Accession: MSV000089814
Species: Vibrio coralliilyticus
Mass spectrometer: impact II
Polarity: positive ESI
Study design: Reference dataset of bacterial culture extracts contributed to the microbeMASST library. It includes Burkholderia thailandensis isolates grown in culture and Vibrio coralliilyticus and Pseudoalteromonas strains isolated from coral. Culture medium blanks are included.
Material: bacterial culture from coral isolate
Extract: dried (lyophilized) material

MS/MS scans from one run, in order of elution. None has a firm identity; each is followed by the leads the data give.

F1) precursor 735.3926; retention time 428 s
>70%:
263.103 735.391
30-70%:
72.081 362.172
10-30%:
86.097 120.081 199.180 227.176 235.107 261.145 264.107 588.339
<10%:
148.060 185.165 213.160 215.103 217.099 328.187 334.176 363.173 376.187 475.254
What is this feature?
By mass alone: 120.081 C8H10N+, 86.097 C5H12N+, 72.081 C4H10N+. Commonly read as 120.081 (phenylalanine immonium), 86.097 (leucine or isoleucine immonium), though other structures fit.

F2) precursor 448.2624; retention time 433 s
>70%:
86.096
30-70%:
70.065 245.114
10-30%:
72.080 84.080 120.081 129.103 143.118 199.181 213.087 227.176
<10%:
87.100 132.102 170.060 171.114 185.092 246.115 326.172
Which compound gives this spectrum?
By mass alone: 143.118 C7H15N2O+, 120.081 C8H10N+, 86.096 C5H12N+, 84.080 C5H10N+, 72.080 C4H10N+, 70.065 C4H8N+. Commonly read as 120.081 (phenylalanine immonium), 86.096 (leucine or isoleucine immonium), 70.065 (proline immonium), though other structures fit.

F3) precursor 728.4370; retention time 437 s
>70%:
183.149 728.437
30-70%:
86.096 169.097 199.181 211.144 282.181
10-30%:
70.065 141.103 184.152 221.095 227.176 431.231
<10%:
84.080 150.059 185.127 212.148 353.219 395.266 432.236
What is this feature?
By mass alone: 169.097 C8H13N2O2+, 141.103 C7H13N2O+, 86.096 C5H12N+, 70.065 C4H8N+. Commonly read as 86.096 (leucine or isoleucine immonium), 70.065 (proline immonium), though other structures fit.

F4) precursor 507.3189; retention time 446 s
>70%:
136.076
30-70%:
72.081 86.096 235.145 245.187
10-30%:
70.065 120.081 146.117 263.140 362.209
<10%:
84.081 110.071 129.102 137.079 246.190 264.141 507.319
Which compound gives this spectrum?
By mass alone: 146.117 C7H16NO2+, 136.076 C8H10NO+, 129.102 C6H13N2O+, 120.081 C8H10N+, 86.096 C5H12N+, 84.081 C5H10N+, 72.081 C4H10N+, 70.065 C4H8N+. Commonly read as 136.076 (tyrosine immonium), 120.081 (phenylalanine immonium), 86.096 (leucine or isoleucine immonium), though other structures fit.

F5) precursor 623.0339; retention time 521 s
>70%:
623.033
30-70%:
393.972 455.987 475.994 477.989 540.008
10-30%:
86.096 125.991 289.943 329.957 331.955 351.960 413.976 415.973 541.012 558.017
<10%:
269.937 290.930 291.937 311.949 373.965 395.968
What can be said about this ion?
Unknown.

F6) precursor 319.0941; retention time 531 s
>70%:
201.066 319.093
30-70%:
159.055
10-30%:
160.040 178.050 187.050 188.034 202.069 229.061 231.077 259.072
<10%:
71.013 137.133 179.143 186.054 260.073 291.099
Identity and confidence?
Best ion formula, uncertain: C15H15N2O6+. (p = 0.67).
Fragment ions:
  m/z 71.013 C3H3O2+
  m/z 159.055 C9H7N2O+ (loss of C6H8O5)
  m/z 160.040 C9H6NO2+ (loss of C6H9NO4)
  m/z 178.050 C9H8NO3+ (loss of C6H7NO3)
  m/z 186.054 C11H8NO2+ (loss of C4H7NO4)
  m/z 187.050 C10H7N2O2+ (loss of C5H8O4)
  m/z 188.034 C10H6NO3+ (loss of C5H9NO3)
  m/z 201.066 C11H9N2O2+ (loss of C4H6O4)
  m/z 229.061 C12H9N2O3+ (loss of C3H6O3)
  m/z 259.072 C13H11N2O4+ (loss of C2H4O2)
  m/z 319.093 C15H15N2O6+ (precursor)

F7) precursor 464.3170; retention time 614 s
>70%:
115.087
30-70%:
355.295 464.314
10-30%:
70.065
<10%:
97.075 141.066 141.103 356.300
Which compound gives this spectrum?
By mass alone: 141.103 C7H13N2O+, 115.087 C5H11N2O+, 70.065 C4H8N+. Commonly read as 70.065 (proline immonium), though other structures fit.

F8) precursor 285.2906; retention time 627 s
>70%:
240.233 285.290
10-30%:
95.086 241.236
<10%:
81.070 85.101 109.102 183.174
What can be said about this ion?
Likely N-[3-(Dimethylamino)propyl]dodecanamide, CCCCCCCCCCCC(=O)NCCCN(C)C or a close isomer (C17H36N2O, [M+H]+). Class: Fatty Acyls. (p = 0.89).
Fragment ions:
  m/z 81.070 C6H9+
  m/z 85.101 C6H13+
  m/z 95.086 C7H11+ (loss of C10H26N2O)
  m/z 109.102 C8H13+ (loss of C9H24N2O)
  m/z 183.174 C12H23O+ (loss of C5H14N2)
  m/z 240.233 C15H30NO+ (loss of C2H7N)
  m/z 285.290 C17H37N2O+ (precursor)
Ranked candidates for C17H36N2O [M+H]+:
  N-[3-(Dimethylamino)propyl]dodecanamide, CCCCCCCCCCCC(=O)NCCCN(C)C, p=89%
  not listed, p=11%

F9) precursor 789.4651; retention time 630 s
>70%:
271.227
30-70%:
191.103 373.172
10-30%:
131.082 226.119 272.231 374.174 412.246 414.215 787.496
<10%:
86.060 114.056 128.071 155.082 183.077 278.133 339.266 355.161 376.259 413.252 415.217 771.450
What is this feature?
By mass alone: 155.082 C7H11N2O2+, 131.082 C5H11N2O2+, 128.071 C6H10NO2+.

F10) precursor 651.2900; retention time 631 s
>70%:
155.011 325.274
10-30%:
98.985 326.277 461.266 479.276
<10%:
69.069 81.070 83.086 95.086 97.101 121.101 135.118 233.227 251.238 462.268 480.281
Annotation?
Likely formula C26H52O14P2 ([M+H]+, ion C26H53O14P2+). Class: Glycerophospholipids. (p = 0.83).
Fragment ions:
  m/z 69.069 C5H9+
  m/z 81.070 C6H9+
  m/z 83.086 C6H11+
  m/z 95.086 C7H11+
  m/z 97.101 C7H13+
  m/z 98.985 H4O4P+
  m/z 121.101 C9H13+
  m/z 155.011 C3H8O5P+
  m/z 233.227 C17H29+
  m/z 325.274 C20H37O3+
  m/z 461.266 C23H42O7P+ (loss of C3H11O7P)
  m/z 479.276 C23H44O8P+ (loss of C3H9O6P)
Ranked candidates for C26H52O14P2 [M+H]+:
  CCCCCCCC=CCCCCCCCC(=O)OCC(O)COP(=O)(O)OCC(O)COP(=O)(O)OCC(O)CO (in silico), p=19%
  not listed, p=81%

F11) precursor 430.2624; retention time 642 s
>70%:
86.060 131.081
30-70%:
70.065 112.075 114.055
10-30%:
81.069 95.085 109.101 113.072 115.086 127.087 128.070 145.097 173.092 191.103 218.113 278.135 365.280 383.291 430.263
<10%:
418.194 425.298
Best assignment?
By mass alone: 173.092 C7H13N2O3+, 145.097 C6H13N2O2+, 131.081 C5H11N2O2+, 128.070 C6H10NO2+, 127.087 C6H11N2O+, 115.086 C5H11N2O+, 114.055 C5H8NO2+, 112.075 C6H10NO+, 109.101 C8H13+, 95.085 C7H11+, 86.060 C4H8NO+, 81.069 C6H9+, 70.065 C4H8N+. Commonly read as 70.065 (proline immonium), though other structures fit.

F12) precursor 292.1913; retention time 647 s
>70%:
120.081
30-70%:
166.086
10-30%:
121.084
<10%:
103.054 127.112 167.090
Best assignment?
Likely Phe-C8:0, CCCCCCCC(=O)NC(Cc1ccccc1)C(=O)O or a close isomer (C17H25NO3, [M+H]+). (p = 0.81).
Fragment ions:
  m/z 103.054 C8H7+ (loss of C9H19NO3)
  m/z 120.081 C8H10N+ (loss of C9H16O3)
  m/z 127.112 C8H15O+ (loss of C9H11NO2)
  m/z 166.086 C9H12NO2+ (loss of C8H14O)
Ranked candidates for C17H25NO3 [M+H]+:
  Phe-C8:0, CCCCCCCC(=O)NC(Cc1ccccc1)C(=O)O, p=36%
  not listed, p=64%

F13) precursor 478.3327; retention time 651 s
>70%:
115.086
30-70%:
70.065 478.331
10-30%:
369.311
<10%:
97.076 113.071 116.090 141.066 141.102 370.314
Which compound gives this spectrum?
By mass alone: 141.102 C7H13N2O+, 115.086 C5H11N2O+, 113.071 C5H9N2O+, 70.065 C4H8N+. Commonly read as 70.065 (proline immonium), though other structures fit.

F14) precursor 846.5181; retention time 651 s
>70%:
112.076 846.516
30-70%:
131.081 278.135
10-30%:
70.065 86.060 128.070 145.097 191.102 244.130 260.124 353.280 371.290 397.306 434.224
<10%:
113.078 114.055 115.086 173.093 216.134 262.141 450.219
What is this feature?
Best ion formula, uncertain: C39H72N7O13+. (p = 0.65).
Fragment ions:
  m/z 70.065 C4H8N+
  m/z 86.060 C4H8NO+
  m/z 112.076 C6H10NO+
  m/z 114.055 C5H8NO2+
  m/z 115.086 C5H11N2O+
  m/z 128.070 C6H10NO2+
  m/z 131.081 C5H11N2O2+
  m/z 145.097 C6H13N2O2+
  m/z 173.093 C7H13N2O3+
  m/z 191.102 C7H15N2O4+
  m/z 216.134 C9H18N3O3+
  m/z 260.124 C10H18N3O5+
  m/z 262.141 C11H16N7O+
  m/z 353.280 C20H37N2O3+
  m/z 846.516 C39H72N7O13+ (precursor)

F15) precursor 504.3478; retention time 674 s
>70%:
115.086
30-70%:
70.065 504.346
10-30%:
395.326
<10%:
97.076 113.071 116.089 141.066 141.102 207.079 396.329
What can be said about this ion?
By mass alone: 141.102 C7H13N2O+, 115.086 C5H11N2O+, 113.071 C5H9N2O+, 70.065 C4H8N+. Commonly read as 70.065 (proline immonium), though other structures fit.

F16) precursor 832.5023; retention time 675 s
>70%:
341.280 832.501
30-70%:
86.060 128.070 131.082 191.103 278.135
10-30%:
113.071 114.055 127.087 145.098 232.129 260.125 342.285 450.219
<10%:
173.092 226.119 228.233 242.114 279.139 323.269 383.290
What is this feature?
Likely CCCCCCCCCCCCCC(=O)NC(CCCN(O)C(C)=O)C(=O)NC(CCCN(O)C(C)=O)C(=O)NC(CO)C(=O)NC(CCCN(O)C(C)=O)C(=O)O or a close isomer (C38H69N7O13, [M+H]+). Class: Carboxylic acids and derivatives. (p = 0.77).
Fragment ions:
  m/z 86.060 C4H8NO+
  m/z 113.071 C5H9N2O+
  m/z 114.055 C5H8NO2+
  m/z 127.087 C6H11N2O+
  m/z 128.070 C6H10NO2+
  m/z 131.082 C5H11N2O2+
  m/z 145.098 C6H13N2O2+
  m/z 173.092 C7H13N2O3+
  m/z 226.119 C10H16N3O3+
  m/z 228.233 C14H30NO+
  m/z 232.129 C9H18N3O4+
  m/z 242.114 C10H16N3O4+
  m/z 260.125 C11H14N7O+
  m/z 323.269 C19H35N2O2+
  m/z 341.280 C19H37N2O3+
  m/z 383.290 C21H39N2O4+
  m/z 832.501 C38H70N7O13+ (precursor)
Ranked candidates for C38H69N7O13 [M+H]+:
  CCCCCCCCCCCCCC(=O)NC(CCCN(O)C(C)=O)C(=O)NC(CCCN(O)C(C)=O)C(=O)NC(CO)C(=O)NC(CCCN(O)C(C)=O)C(=O)O, p=77%
  not listed, p=23%

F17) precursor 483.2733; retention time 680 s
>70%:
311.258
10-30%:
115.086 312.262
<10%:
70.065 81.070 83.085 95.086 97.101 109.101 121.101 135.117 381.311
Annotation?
Likely formula C22H43O9P ([M+H]+, ion C22H44O9P+). (p = 0.96).
Fragment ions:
  m/z 81.070 C6H9+
  m/z 83.085 C6H11+
  m/z 95.086 C7H11+
  m/z 97.101 C7H13+
  m/z 109.101 C8H13+
  m/z 121.101 C9H13+
  m/z 135.117 C10H15+
  m/z 311.258 C19H35O3+ (loss of C3H9O6P)

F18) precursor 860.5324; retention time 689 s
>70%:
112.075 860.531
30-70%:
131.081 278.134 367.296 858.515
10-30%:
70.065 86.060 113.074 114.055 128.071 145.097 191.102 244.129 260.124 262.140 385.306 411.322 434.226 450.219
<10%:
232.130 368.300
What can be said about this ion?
By mass alone: 145.097 C6H13N2O2+, 131.081 C5H11N2O2+, 128.071 C6H10NO2+, 114.055 C5H8NO2+, 112.075 C6H10NO+, 86.060 C4H8NO+, 70.065 C4H8N+. Commonly read as 70.065 (proline immonium), though other structures fit.

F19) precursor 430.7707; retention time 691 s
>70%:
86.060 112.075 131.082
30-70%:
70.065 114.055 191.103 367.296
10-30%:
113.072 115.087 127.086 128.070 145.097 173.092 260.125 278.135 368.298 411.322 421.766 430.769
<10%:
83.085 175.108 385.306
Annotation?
By mass alone: 173.092 C7H13N2O3+, 145.097 C6H13N2O2+, 131.082 C5H11N2O2+, 128.070 C6H10NO2+, 127.086 C6H11N2O+, 114.055 C5H8NO2+, 112.075 C6H10NO+, 86.060 C4H8NO+, 83.085 C6H11+, 70.065 C4H8N+. Commonly read as 70.065 (proline immonium), though other structures fit.

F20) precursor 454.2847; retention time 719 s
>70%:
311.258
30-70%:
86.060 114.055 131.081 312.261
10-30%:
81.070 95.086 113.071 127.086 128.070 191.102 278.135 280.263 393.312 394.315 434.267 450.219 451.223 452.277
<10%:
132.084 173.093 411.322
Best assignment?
By mass alone: 131.081 C5H11N2O2+, 128.070 C6H10NO2+, 127.086 C6H11N2O+, 114.055 C5H8NO2+, 113.071 C5H9N2O+, 95.086 C7H11+, 86.060 C4H8NO+, 81.070 C6H9+.

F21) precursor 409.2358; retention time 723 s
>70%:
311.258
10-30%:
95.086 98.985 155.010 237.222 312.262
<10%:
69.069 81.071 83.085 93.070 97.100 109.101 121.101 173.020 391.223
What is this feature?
A weak lead: LPA 16:1, C19H37O7P, [M+H]+. (p = 0.56).
Fragment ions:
  m/z 69.069 C5H9+
  m/z 81.071 C6H9+
  m/z 83.085 C6H11+
  m/z 93.070 C7H9+
  m/z 95.086 C7H11+
  m/z 97.100 C7H13+
  m/z 98.985 H4O4P+
  m/z 109.101 C8H13+
  m/z 121.101 C9H13+
  m/z 155.010 C3H8O5P+
  m/z 173.020 C3H10O6P+
  m/z 237.222 C16H29O+ (loss of C3H9O6P)
  m/z 311.258 C19H35O3+ (loss of H3PO4)
  m/z 391.223 C19H36O6P+ (loss of H2O)

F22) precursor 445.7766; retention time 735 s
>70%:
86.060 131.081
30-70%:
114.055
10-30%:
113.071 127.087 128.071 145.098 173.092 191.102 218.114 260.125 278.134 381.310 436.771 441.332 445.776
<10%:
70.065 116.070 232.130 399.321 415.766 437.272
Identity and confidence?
By mass alone: 173.092 C7H13N2O3+, 145.098 C6H13N2O2+, 131.081 C5H11N2O2+, 128.071 C6H10NO2+, 127.087 C6H11N2O+, 116.070 C5H10NO2+, 114.055 C5H8NO2+, 113.071 C5H9N2O+, 86.060 C4H8NO+, 70.065 C4H8N+.
